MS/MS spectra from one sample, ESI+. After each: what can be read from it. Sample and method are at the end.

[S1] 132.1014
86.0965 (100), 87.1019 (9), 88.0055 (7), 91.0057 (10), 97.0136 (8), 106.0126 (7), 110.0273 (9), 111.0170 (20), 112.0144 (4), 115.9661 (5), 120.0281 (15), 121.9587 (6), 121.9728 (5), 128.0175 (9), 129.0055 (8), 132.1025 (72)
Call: [M+H]+ of C6H13NO2; a weak lead is Leucine, CC(C)CC(N)C(=O)O or something close to it. A better scan would help confirm this. RT = 612 s.
Chance of each structure for C6H13NO2 [M+H]+: Leucine, CC(C)CC(N)C(=O)O, p=57%; Isoleucine, CCC(C)C(N)C(=O)O, p=8%; something else, p=35%

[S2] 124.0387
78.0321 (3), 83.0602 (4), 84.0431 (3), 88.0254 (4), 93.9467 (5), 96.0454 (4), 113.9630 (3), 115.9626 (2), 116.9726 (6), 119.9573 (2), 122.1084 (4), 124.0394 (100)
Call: Best ion formula, uncertain: C6H6NO2+. RT = 621 s

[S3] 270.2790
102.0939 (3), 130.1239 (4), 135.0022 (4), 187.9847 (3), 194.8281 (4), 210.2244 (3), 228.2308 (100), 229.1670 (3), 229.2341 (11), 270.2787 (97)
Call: The ion is C17H36NO+. A better scan would help confirm this. RT = 624 s.
Chance of each structure for C17H35NO [M+H]+: N-(propan-2-yl)tetradecanamide, CCCCCCCCCCCCCC(=O)NC(C)C, p=12%; 12-methyl-N-propan-2-yltridecanamide, CC(C)CCCCCCCCCCC(=O)NC(C)C, p=5%; Capsi-amide, CC(=O)NCCCCCCCCCCCCC(C)C, p=3%; something else, p=80%

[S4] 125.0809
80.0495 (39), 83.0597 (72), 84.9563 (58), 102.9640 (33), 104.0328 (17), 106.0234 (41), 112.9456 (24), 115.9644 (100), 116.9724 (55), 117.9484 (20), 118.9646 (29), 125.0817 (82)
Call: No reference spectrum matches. No confident formula. RT = 631 s

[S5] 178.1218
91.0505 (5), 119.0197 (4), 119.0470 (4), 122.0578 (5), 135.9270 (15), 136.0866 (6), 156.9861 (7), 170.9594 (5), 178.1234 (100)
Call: The ion is C11H16NO+. A better scan would help confirm this. RT = 634 s

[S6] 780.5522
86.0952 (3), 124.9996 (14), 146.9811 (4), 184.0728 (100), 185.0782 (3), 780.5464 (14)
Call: Ion C44H79NO8P+, likely [M+H]+ of C44H78NO8P; structure open. A better scan would help confirm this. RT = 640 s

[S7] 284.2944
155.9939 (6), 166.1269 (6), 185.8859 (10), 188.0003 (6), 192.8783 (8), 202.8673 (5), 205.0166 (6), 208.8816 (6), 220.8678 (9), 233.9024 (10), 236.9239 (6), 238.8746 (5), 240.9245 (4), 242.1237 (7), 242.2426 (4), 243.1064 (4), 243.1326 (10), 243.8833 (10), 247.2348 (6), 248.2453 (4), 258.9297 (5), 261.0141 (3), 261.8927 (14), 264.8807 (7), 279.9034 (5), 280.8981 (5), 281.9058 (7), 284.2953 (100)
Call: Best ion formula, uncertain: C18H38NO+. RT = 640 s

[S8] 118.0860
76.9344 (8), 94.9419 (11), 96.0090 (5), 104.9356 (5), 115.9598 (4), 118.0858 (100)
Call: Best ion formula, uncertain: C5H12NO2+. RT = 642 s

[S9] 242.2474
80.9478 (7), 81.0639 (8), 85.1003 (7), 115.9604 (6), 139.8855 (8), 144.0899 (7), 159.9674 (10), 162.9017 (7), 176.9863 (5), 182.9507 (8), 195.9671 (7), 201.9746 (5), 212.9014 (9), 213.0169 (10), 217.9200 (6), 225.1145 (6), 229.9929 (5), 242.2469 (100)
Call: Best ion formula, uncertain: C15H32NO+. A better scan would help confirm this. RT = 643 s

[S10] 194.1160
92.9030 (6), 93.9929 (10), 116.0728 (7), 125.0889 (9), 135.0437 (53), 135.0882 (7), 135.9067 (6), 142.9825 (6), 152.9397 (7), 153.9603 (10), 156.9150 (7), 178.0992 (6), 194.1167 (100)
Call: Ion C11H16NO2+, likely [M+H]+ of C11H15NO2; structure open. A better scan would help confirm this. RT = 645 s.
Chance of each structure for C11H15NO2 [M+H]+: 1,3-Benzodioxolylbutanamine, CCC(N)Cc1ccc2c(c1)OCO2, p=8%; CC(N)CCc1ccc2cc1OCO2, p=3%; something else, p=89%

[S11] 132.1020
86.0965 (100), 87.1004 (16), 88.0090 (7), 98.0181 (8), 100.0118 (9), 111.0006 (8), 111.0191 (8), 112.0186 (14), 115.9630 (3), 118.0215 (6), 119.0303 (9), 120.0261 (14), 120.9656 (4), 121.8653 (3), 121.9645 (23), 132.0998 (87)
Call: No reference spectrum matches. No confident formula. Neutral losses: CH2O2 to 86.0965. RT = 647 s

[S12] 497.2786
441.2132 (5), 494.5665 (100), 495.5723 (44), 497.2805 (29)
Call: Best ion formula, uncertain: C28H43NaO4P+. Another ion of the same compound would help confirm this. Much of the strong signal is not assigned to this ion. RT = 654 s

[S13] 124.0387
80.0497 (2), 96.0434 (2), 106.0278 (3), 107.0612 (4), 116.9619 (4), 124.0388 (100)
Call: Ion C6H6NO2+, likely [M+H]+ of C6H5NO2; structure open. RT = 655 s.
Chance of each structure for C6H5NO2 [M+H]+: nicotinic acid, O=C(O)c1cccnc1, p=26%; 2-hydroxy-4-iminocyclohexa-2,5-dien-1-one, N=C1C=CC(=O)C(O)=C1, p=10%; Isonicotinic acid, O=C(O)c1ccncc1, p=3%; something else, p=61%

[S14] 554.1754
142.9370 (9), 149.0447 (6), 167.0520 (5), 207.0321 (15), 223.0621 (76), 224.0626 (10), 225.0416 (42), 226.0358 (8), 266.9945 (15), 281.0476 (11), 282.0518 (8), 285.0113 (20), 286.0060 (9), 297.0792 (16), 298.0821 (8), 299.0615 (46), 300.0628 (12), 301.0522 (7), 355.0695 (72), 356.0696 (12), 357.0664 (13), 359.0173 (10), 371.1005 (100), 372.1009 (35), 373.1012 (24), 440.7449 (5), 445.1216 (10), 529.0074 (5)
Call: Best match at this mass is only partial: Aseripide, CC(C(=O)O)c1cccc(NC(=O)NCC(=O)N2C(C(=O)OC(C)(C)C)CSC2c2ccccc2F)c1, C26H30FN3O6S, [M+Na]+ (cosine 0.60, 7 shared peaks). No confident formula. RT = 659 s

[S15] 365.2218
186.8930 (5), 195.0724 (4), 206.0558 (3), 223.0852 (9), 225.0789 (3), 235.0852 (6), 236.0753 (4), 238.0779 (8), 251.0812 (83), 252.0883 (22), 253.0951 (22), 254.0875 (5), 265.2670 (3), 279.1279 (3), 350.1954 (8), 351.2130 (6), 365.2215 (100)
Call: [M+H]+ of C23H28N2O2; a weak lead is 1-(methylamino)-4-(octylamino)anthracene-9,10-dione, CCCCCCCCNc1ccc(NC)c2c1C(=O)c1ccccc1C2=O or something close to it. Class: Anthracenes. RT = 667 s.
Chance of each structure for C23H28N2O2 [M+H]+: 1-(methylamino)-4-(octylamino)anthracene-9,10-dione, CCCCCCCCNc1ccc(NC)c2c1C(=O)c1ccccc1C2=O, p=23%; 1-(2-ethylhexylamino)-4-(methylamino)anthracene-9,10-dione, CCCCC(CC)CNc1ccc(NC)c2c1C(=O)c1ccccc1C2=O, p=20%; something else, p=57%

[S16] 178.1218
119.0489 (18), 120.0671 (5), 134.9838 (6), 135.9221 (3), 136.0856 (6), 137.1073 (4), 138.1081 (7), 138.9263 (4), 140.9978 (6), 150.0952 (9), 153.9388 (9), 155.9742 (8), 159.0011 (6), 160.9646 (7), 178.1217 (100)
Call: The ion is C11H16NO+. A better scan would help confirm this. RT = 667 s

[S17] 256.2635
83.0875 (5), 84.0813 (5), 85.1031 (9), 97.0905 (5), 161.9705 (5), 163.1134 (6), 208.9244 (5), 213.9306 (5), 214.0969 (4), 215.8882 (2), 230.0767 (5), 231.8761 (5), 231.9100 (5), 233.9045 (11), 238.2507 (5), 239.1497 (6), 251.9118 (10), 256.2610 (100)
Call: Best ion formula, uncertain: C16H34NO+. This spectrum alone may not be enough to confirm it. RT = 671 s

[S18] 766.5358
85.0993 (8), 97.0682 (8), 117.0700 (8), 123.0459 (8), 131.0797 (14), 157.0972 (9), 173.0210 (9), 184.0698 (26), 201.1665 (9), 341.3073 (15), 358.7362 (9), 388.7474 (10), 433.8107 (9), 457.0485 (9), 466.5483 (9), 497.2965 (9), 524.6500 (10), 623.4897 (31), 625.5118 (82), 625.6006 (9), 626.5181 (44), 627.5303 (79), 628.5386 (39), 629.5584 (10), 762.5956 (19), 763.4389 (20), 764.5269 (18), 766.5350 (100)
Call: Best ion formula, uncertain: C43H77NO8P+. RT = 671 s

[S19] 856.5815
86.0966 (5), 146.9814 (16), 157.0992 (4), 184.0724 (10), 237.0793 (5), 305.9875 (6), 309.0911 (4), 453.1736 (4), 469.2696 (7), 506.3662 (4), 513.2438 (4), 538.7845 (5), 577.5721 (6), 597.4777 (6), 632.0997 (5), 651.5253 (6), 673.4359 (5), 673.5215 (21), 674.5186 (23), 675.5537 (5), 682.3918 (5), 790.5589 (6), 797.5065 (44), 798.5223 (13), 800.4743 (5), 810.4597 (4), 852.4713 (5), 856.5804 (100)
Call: Ion C48H84NNaO8P+, likely [M+Na]+ of C48H84NO8P; structure open. RT = 676 s

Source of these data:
Instrument: maXis
This injection: run type: pooled QC
Study: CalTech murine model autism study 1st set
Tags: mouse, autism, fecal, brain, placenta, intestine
